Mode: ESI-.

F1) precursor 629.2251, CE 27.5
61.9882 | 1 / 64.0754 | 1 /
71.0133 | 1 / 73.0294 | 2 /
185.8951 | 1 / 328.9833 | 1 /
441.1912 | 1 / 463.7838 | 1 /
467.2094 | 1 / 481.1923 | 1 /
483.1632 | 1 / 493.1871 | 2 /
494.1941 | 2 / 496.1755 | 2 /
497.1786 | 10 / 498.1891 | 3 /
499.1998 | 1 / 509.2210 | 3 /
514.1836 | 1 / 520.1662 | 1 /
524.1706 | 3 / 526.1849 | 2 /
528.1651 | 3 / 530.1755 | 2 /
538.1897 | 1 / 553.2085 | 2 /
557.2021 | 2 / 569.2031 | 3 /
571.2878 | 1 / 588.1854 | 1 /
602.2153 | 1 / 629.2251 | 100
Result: Neutral losses: HCN to 602.2153. Fragments with one fitting formula: 73.0294 C3H5O2-. Formula: undetermined. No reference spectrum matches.

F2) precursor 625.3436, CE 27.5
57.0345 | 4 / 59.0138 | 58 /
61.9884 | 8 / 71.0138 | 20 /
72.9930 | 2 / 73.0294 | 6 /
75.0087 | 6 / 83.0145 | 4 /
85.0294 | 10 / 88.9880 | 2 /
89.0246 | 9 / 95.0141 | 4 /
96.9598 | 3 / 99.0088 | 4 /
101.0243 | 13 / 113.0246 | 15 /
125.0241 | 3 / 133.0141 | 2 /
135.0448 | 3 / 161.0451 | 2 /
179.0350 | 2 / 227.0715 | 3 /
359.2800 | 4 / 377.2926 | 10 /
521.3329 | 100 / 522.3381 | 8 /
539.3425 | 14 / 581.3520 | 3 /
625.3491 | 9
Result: Fragments with one fitting formula: 113.0246 C5H5O3-, 101.0243 C4H5O3-, 89.0246 C3H5O3-, 85.0294 C4H5O2-, 75.0087 C2H3O3-, 73.0294 C3H5O2-, 71.0138 C3H3O2-, 59.0138 C2H3O2-. Tentative formulas, best first: C33H53O9S- 0.08. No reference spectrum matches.

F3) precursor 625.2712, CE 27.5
57.0344 | 1 / 59.0138 | 25 = C2H3O2- /
61.9883 | 3 / 71.0138 | 15 = C3H3O2- /
73.0295 | 3 = C3H5O2- / 75.0085 | 1 /
83.0137 | 2 / 85.0295 | 4 = C4H5O2- /
87.0088 | 3 / 89.0244 | 14 = C3H5O3- /
95.0138 | 2 / 97.0291 | 2 /
99.0089 | 1 / 101.0245 | 11 = C4H5O3- /
113.0243 | 5 = C5H5O3- / 119.0349 | 4 = C4H7O4- /
125.0242 | 3 = C6H5O3- / 161.0453 | 1 /
165.1282 | 8 = C11H17O- / 179.0563 | 1 /
183.1389 | 66 = C11H19O2- / 184.1422 | 3 /
221.0658 | 2 / 227.1285 | 10 = C12H19O4- /
235.0821 | 2 / 397.1354 | 6 = C15H25O12- /
415.1459 | 6 = C15H27O13- / 521.3305 | 2 /
625.2705 | 100 = precursor
Result: Tentative composition C27H45O16-.

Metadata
Species named by the depositors: Ficus carica
MS platform: Q Exactive
Dataset: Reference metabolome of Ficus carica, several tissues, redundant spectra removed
